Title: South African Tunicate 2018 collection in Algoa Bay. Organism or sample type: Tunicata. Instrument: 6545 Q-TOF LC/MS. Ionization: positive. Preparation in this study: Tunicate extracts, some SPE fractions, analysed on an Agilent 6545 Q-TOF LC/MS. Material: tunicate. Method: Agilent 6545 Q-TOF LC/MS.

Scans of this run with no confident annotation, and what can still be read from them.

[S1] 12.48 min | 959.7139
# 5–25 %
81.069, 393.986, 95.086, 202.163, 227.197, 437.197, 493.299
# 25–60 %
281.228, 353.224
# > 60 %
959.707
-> Fragments with one fitting formula: 95.086 C7H11+, 81.069 C6H9+.

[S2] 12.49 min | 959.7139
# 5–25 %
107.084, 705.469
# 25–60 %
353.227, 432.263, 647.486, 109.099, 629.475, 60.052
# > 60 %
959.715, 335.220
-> A weak lead: Hex2Cer 40:3;O2, C52H95NO13, [M+NH4]+.

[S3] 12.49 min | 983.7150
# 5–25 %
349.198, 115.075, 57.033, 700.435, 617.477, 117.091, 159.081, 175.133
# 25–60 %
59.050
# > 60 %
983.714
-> Fragments with one fitting formula: 117.091 C6H13O2+, 59.050 C3H7O+, 57.033 C3H5O+.
